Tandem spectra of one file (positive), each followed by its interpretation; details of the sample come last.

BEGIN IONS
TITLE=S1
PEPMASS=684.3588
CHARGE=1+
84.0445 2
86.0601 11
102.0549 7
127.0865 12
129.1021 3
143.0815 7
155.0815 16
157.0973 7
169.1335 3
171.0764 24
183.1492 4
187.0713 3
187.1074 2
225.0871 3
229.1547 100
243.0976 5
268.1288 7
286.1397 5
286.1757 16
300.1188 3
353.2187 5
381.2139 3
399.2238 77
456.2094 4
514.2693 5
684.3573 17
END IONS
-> Fragments with one fitting formula: 171.0764 C7H11N2O3+, 157.0973 C7H13N2O2+, 155.0815 C7H11N2O2+, 143.0815 C6H11N2O2+, 127.0865 C6H11N2O+, 102.0549 C4H8NO2+, 86.0601 C4H8NO+. No confident formula. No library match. tR 2.0 min.

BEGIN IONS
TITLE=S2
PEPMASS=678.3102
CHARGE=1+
86.0601 74 C4H8NO+
101.0708 6 C4H9N2O+
118.0860 9 C5H12NO2+
120.0808 62 C8H10N+
129.0658 6 C5H9N2O2+
143.0814 24 C6H11N2O2+
145.0606 9 C5H9N2O3+
171.0763 100 C7H11N2O3+
173.0555 9 C6H9N2O4+
175.1078 7 C7H15N2O3+
214.1186 14 C9H16N3O3+
226.1186 15 C10H16N3O3+
233.1283 24 C13H17N2O2+
242.1133 67 C10H16N3O4+
260.1241 7 C10H18N3O5+
261.1229 26 C14H17N2O3+
272.1236 8 C11H18N3O5+
290.1342 14 C11H20N3O6+
318.1447 25 C16H20N3O4+
357.1406 36
361.1874 23 C18H25N4O4+
389.1815 16
414.1631 9
504.2093 31 C23H30N5O8+
513.2322 6
531.2399 26 C21H35N6O10+
660.2997 9 C30H42N7O10+ loss of H2O
678.3099 90 C30H44N7O11+ precursor
END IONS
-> C30H44N7O11+; most likely C30H43N7O11 as [M+H]+. No structure assigned. Likely class: Polypeptides. (p = 0.89). tR 2.1 min.

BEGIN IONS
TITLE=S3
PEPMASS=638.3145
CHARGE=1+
86.0601 17 C4H8NO+
86.0965 11 C5H12N+
127.0865 5 C6H11N2O+
143.0814 8 C6H11N2O2+
155.0814 7 C7H11N2O2+
171.0763 15 C7H11N2O3+
187.1076 100 C8H15N2O3+
244.1290 12 C10H18N3O4+
254.1496 2
268.1292 3
282.1444 2
339.1660 3
357.1768 78
395.1919 4
424.2182 3
452.2135 4
END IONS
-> C28H44N7O10+; most likely C28H43N7O10 as [M+H]+. No structure assigned. (p = 0.86). tR 2.1 min.

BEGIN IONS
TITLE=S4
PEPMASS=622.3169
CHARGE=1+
169.1329 1
211.0689 2 C7H12N2NaO4+
236.1356 1 C7H18N5O4+
264.1322 2 C11H19N3NaO3+
310.1377 2
381.1750 3 C15H26N4NaO6+
395.1904 3 C16H28N4NaO6+
406.2048 3
408.2254 1
434.2028 1
452.2113 27
505.2741 12 C22H38N6NaO6+
550.2930 1
551.1947 1
551.2797 22 C23H40N6NaO8+ loss of C3H5NO
622.3172 100 C26H45N7NaO9+ precursor
END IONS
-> C26H45N7NaO9+; most likely C26H45N7O9 as [M+Na]+. No structure assigned. This ion alone may not settle the call. (p = 0.83). tR 2.1 min.

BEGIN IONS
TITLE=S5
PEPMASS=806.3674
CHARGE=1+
86.0601 54 C4H8NO+
120.0807 15 C8H10N+
143.0815 31 C6H11N2O2+
145.0606 6 C5H9N2O3+
171.0764 100 C7H11N2O3+
177.1022 13 C10H13N2O+
188.1032 22 C7H14N3O3+
189.1232 8 C8H17N2O3+
214.1186 13 C9H16N3O3+
226.1186 11 C10H16N3O3+
242.1135 59 C10H16N3O4+
244.1292 12 C10H18N3O4+
260.1244 6
272.1236 14 C11H18N3O5+
297.1549 7
311.1339 6
315.1667 8
357.1404 34
414.1616 19
418.2086 11
446.2031 10
467.2252 12
485.2350 15
513.2296 16
584.2672 10 C24H38N7O10+
602.2780 85
717.3203 7 C32H45N8O11+ loss of C3H7NO2
806.3666 6 C35H52N9O13+ precursor
END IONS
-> C35H52N9O13+; most likely C35H51N9O13 as [M+H]+. No structure assigned. (p = 0.78). tR 2.1 min.
Structure candidates for C35H51N9O13 [M+H]+, most likely first: 0.14 CC(NC(=O)C(NC(=O)CNC(=O)C(CC(=O)O)NC(=O)C(C)NC(=O)CNC(=O)C1CC(O)CN1C(=O)C(Cc1ccccc1)NC(=O)CN)C(C)C)C(=O)O (in silico); 0.86 something else

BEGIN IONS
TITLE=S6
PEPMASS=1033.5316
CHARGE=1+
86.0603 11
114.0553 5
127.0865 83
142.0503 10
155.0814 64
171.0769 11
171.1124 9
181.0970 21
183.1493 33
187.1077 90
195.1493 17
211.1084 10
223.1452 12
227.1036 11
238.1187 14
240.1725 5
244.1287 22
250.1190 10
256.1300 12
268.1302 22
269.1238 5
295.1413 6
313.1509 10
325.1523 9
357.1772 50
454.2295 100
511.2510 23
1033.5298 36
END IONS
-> Fragments with one fitting formula: 171.0769 C7H11N2O3+, 155.0814 C7H11N2O2+, 142.0503 C6H8NO3+, 127.0865 C6H11N2O+, 114.0553 C5H8NO2+, 86.0603 C4H8NO+. No confident formula. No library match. tR 2.1 min.

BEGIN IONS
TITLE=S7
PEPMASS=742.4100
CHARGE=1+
86.0601 13 C4H8NO+
86.0965 8 C5H12N+
129.1022 16 C6H13N2O+
130.0498 11 C5H8NO3+
143.0817 8 C6H11N2O2+
147.0764 32 C5H11N2O3+
157.0974 9 C7H13N2O2+
171.0765 14 C7H11N2O3+
174.1242 3
187.0714 7 C7H11N2O4+
197.1646 14 C11H21N2O+
204.0980 20 C7H14N3O4+
211.1440 6 C11H19N2O2+
214.1185 6 C9H16N3O3+
225.1600 10 C12H21N2O2+
228.1347 5 C10H18N3O3+
256.1660 3
285.1913 5 C13H25N4O3+
299.2068 9 C14H27N4O3+
300.1187 5 C12H18N3O6+
313.1866 12
317.1454 100
324.2281 6 C17H30N3O3+
327.2024 12
381.2505 4
398.2765 16
426.2716 12
742.4174 4 C32H56N9O11+ precursor
END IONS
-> Ion formula probably C32H56N9O11+. (p = 0.78). tR 2.1 min.

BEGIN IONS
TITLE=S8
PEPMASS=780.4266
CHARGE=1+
127.0866 76 C6H11N2O+
155.0815 82 C7H11N2O2+
169.1336 27 C9H17N2O+
171.1125 8 C8H15N2O2+
181.0972 6 C9H13N2O2+
181.1334 10 C10H17N2O+
209.1286 7 C11H17N2O2+
212.1030 11 C9H14N3O3+
215.1392 81 C10H19N2O3+
220.1082 6 C11H14N3O2+
226.1551 8 C11H20N3O2+
236.1393 14 C12H18N3O2+
238.1185 18 C11H16N3O3+
254.1500 11 C12H20N3O3+
256.1287 14 C11H18N3O4+
269.1247 6
272.1602 29 C12H22N3O4+
283.1756 8
295.1396 9
311.1714 7
313.1501 7
470.2612 19
491.2619 10
509.2716 12
527.2821 34 C23H39N6O8+
548.2833 6
566.2935 14
780.4254 100 C35H58N9O11+ precursor
END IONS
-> C35H58N9O11+; most likely C35H57N9O11 as [M+H]+. No structure assigned. (p = 0.78). tR 2.1 min.
Structure candidates for C35H57N9O11 [M+H]+, most likely first: 0.21 CC(C)C(NC(=O)C1CCCN1C(=O)CNC(=O)C(NC(=O)C1CCCN1C(=O)CNC(=O)C(NC(=O)C1CCCN1C(=O)CN)C(C)C)C(C)O)C(=O)O (in silico); 0.79 something else

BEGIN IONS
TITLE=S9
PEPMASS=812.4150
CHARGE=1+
84.0809 20 C5H10N+
86.0602 5 C4H8NO+
86.0965 50 C5H12N+
132.0657 29 C5H10NO3+
167.0821 6 C8H11N2O2+
171.0769 6 C7H11N2O3+
209.0923 27 C10H13N2O3+
226.1190 18 C10H16N3O3+
238.1186 16 C11H16N3O3+
265.1287 8
266.1137 8
283.1401 25 C12H19N4O4+
286.1392 6 C12H20N3O5+
294.1803 8 C15H24N3O3+
351.2025 7
352.1589 6
368.2301 69
378.2135 6
380.1570 7
396.2241 16
465.2473 13
493.2386 8
511.2509 23
582.5306 5
635.3488 6
663.3430 16 C29H51N4O13+
681.3555 9 C30H49N8O10+
812.4131 100 C35H58N9O13+ precursor
END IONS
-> Ion formula probably C35H58N9O13+. This ion alone may not settle the call. (p = 0.64). tR 2.2 min.

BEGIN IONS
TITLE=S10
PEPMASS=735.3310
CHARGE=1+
86.0601 40 C4H8NO+
118.0862 8 C5H12NO2+
120.0808 9 C8H10N+
129.0658 4 C5H9N2O2+
143.0815 26 C6H11N2O2+
145.0607 5 C5H9N2O3+
171.0764 88 C7H11N2O3+
173.0557 6 C6H9N2O4+
175.1078 6 C7H15N2O3+
177.1023 9 C10H13N2O+
188.1031 11 C7H14N3O3+
214.1185 11 C9H16N3O3+
226.1185 11 C10H16N3O3+
242.1135 50 C10H16N3O4+
244.0925 4 C9H14N3O5+
272.1238 5 C11H18N3O5+
290.1343 13 C11H20N3O6+
297.1549 5
299.1345 4
357.1406 33
361.1717 7
414.1620 9
418.2078 10
432.1730 4
446.2033 12
513.2302 16 C21H33N6O9+
531.2408 100 C21H35N6O10+
735.3314 5 C32H47N8O12+ precursor
END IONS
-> C32H47N8O12+; most likely C32H46N8O12 as [M+H]+. No structure assigned. (p = 0.81). tR 2.2 min.
Structure candidates for C32H46N8O12 [M+H]+, most likely first: 0.14 CC(NC(=O)CNC(=O)C1CC(O)CN1C(=O)C(Cc1ccccc1)NC(=O)CN)C(=O)NC(CC(=O)O)C(=O)NCC(=O)NC(C(=O)O)C(C)C (in silico); 0.86 something else

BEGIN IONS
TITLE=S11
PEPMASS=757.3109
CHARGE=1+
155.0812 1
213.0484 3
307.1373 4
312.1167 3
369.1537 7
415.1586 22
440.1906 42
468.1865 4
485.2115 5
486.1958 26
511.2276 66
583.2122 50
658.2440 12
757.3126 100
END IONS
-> Ion formula probably C32H46N8NaO12+. (p = 0.51). tR 2.2 min.

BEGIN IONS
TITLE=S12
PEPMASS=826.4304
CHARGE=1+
86.0601 58 C4H8NO+
86.0966 14 C5H12N+
127.0867 11 C6H11N2O+
143.0815 18 C6H11N2O2+
155.0813 10 C7H11N2O2+
157.0975 11 C7H13N2O2+
167.0810 3
171.0765 21 C7H11N2O3+
171.1129 12 C8H15N2O2+
181.0969 3
185.0921 13 C8H13N2O3+
199.1081 7 C9H15N2O3+
224.1026 4
227.1030 7
242.1136 8 C10H16N3O4+
276.1557 3
284.1253 15
286.1421 3
299.1354 3
341.1469 3
373.2102 15 C17H25N8O2+
394.1702 3
543.2836 18
638.3160 3
656.3245 100 C28H46N7O11+
713.3398 9
808.4193 3
826.4301 36 C36H60N9O13+ precursor
END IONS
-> C36H60N9O13+; most likely C36H59N9O13 as [M+H]+. No structure assigned. (p = 0.80). tR 2.2 min.

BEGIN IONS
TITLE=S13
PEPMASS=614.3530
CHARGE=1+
86.0601 25 C4H8NO+
86.0965 24 C5H12N+
129.1022 45 C6H13N2O+
143.1178 9 C7H15N2O+
157.0972 27 C7H13N2O2+
171.1128 11 C8H15N2O2+
174.1237 11 C7H16N3O2+
183.1491 5 C10H19N2O+
189.0869 100 C7H13N2O4+
197.1647 38 C11H21N2O+
211.1441 18 C11H19N2O2+
214.1185 14 C9H16N3O3+
225.1598 32 C12H21N2O2+
228.1343 16 C10H18N3O3+
238.1548 5 C12H20N3O2+
256.1653 9 C12H22N3O3+
270.1806 5 C13H24N3O3+
282.1808 6 C14H24N3O3+
285.1916 12 C13H25N4O3+
299.2073 25 C14H27N4O3+
302.1702 4
313.1866 33
324.2280 17 C17H30N3O3+
327.2024 43
381.2496 12
398.2762 61
408.2607 4
426.2713 45
END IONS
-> C27H48N7O9+; most likely C27H47N7O9 as [M+H]+. No structure assigned. (p = 0.90). tR 2.2 min.

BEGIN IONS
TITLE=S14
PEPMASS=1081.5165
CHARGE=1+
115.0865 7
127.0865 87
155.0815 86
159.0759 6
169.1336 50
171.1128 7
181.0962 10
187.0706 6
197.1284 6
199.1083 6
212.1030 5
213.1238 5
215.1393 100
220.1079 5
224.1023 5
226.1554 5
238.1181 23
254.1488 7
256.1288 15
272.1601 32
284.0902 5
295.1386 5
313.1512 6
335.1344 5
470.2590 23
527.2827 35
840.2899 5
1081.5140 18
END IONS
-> Fragments with one fitting formula: 171.1128 C8H15N2O2+, 169.1336 C9H17N2O+, 159.0759 C6H11N2O3+, 155.0815 C7H11N2O2+, 127.0865 C6H11N2O+, 115.0865 C5H11N2O+. No confident formula. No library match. tR 2.2 min.

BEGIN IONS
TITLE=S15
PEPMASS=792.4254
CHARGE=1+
98.0600 9 C5H8NO+
115.0866 7 C5H11N2O+
126.0548 8 C6H8NO2+
127.0865 65 C6H11N2O+
155.0815 69 C7H11N2O2+
167.0815 7 C8H11N2O2+
181.0971 9 C9H13N2O2+
194.0921 13 C9H12N3O2+
195.1130 8 C10H15N2O2+
212.1032 15 C9H14N3O3+
220.1082 8 C11H14N3O2+
229.1547 56 C11H21N2O3+
238.1185 18 C11H16N3O3+
252.1339 19 C12H18N3O3+
256.1287 7 C11H18N3O4+
286.1758 15 C13H24N3O4+
295.1394 12
309.1555 13
313.1505 7
367.1974 7
383.2288 23
392.1927 18
410.2029 7
480.2816 72
537.3029 14
546.2673 7
564.2773 9 C25H38N7O8+
792.4250 100 C36H58N9O11+ precursor
END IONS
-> Ion formula probably C36H58N9O11+. (p = 0.77). tR 2.2 min.

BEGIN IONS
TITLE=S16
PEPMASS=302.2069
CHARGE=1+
75.0555 10 C2H7N2O+
86.0965 53 C5H12N+
132.1019 11 C6H14NO2+
143.1179 100 C7H15N2O+
171.1128 22 C8H15N2O2+
189.1233 4
END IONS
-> [M+H]+ of C14H27N3O4; a weak lead is Gly-Leu-Ile, CCC(C)C(NC(=O)C(CC(C)C)NC(=O)CN)C(=O)O or something close to it. (p = 0.50). tR 2.2 min.
Structure candidates for C14H27N3O4 [M+H]+, most likely first: 0.17 Gly-Ile-Ile, CCC(C)C(NC(=O)C(NC(=O)CN)C(C)CC)C(=O)O; 0.05 Gly-Leu-Ile, CCC(C)C(NC(=O)C(CC(C)C)NC(=O)CN)C(=O)O; 0.04 Gly-Ile-Leu, CCC(C)C(NC(=O)CN)C(=O)NC(CC(C)C)C(=O)O; 0.74 something else

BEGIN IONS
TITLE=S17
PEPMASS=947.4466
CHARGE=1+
86.0601 47 C4H8NO+
86.0965 16 C5H12N+
120.0805 13 C8H10N+
143.0815 22 C6H11N2O2+
171.0764 100 C7H11N2O3+
177.1018 6 C10H13N2O+
188.1036 20 C7H14N3O3+
189.0870 85 C7H13N2O4+
227.1026 4 C10H15N2O4+
228.0996 6 C10H10N7+
244.1295 10
245.1653 3
254.1129 26 C11H16N3O4+
256.1660 11 C12H22N3O3+
272.1229 25
284.1278 4
284.1597 30 C13H22N3O4+
302.1700 4
448.2187 8
460.2574 7
472.2397 34
488.2519 3
527.2818 4
537.2652 8
555.2794 8
741.3520 14
743.3548 9
759.3602 11
END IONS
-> [M+H]+ of C42H62N10O15; a weak lead is CC(C)CC(NC(=O)CNC(=O)C1CC(O)CN1C(=O)C(NC(=O)CNC(=O)C1CC(O)CN1C(=O)C(Cc1ccccc1)NC(=O)CN)C(C)O)C(=O)N1CC(O)CC1C(=O)NCC(=O)O or something close to it. Likely class: Carboxylic acids and derivatives. (p = 0.56). tR 2.2 min.
Structure candidates for C42H62N10O15 [M+H]+, most likely first: 0.56 CC(C)CC(NC(=O)CNC(=O)C1CC(O)CN1C(=O)C(NC(=O)CNC(=O)C1CC(O)CN1C(=O)C(Cc1ccccc1)NC(=O)CN)C(C)O)C(=O)N1CC(O)CC1C(=O)NCC(=O)O; 0.44 something else

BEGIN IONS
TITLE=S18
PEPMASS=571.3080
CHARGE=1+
86.0602 8 C4H8NO+
86.0966 24 C5H12N+
91.9114 2
127.0865 21 C6H11N2O+
141.0663 3
155.0816 28 C7H11N2O2+
159.0764 6 C6H11N2O3+
169.1336 7 C9H17N2O+
171.0764 5 C7H11N2O3+
187.0710 10 C7H11N2O4+
215.1393 100 C10H19N2O3+
254.1499 4 C12H20N3O3+
255.1357 2
272.1602 29 C12H22N3O4+
288.1549 2
385.2459 11
553.2966 2
571.3043 4 C25H43N6O9+ precursor
END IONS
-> C25H43N6O9+; most likely C25H42N6O9 as [M+H]+. No structure assigned. (p = 0.85). tR 2.2 min.

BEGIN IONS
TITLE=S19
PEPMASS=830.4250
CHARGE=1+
86.0600 17 C4H8NO+
86.0965 16 C5H12N+
102.0549 4 C4H8NO2+
129.1021 6 C6H13N2O+
143.0814 18 C6H11N2O2+
143.1178 8 C7H15N2O+
157.0971 10 C7H13N2O2+
159.0765 6 C6H11N2O3+
171.0763 94 C7H11N2O3+
171.1120 7 C8H15N2O2+
187.0711 19 C7H11N2O4+
205.1182 9 C8H17N2O4+
227.1389 17 C11H19N2O3+
228.1341 5 C10H18N3O3+
241.1180 5 C11H17N2O4+
242.1497 13 C11H20N3O3+
244.0924 4 C9H14N3O5+
255.1336 19 C12H19N2O4+
270.1445 45 C12H20N3O4+
286.1394 7 C12H20N3O5+
343.1613 8
354.2022 6
357.1769 9
375.1872 100
428.2515 10
438.2385 4
456.2499 9
725.3822 8 C32H53N8O11+
END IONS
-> Ion formula probably C35H60N9O14+. (p = 0.73). tR 2.2 min.

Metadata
Sample origin: Pseudomonas sp. 1606
Mass spectrometer: Q Exactive
Preparation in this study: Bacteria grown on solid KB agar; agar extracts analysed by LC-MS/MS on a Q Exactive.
This injection: time: 48 h
Study: Pseud Bac interaction
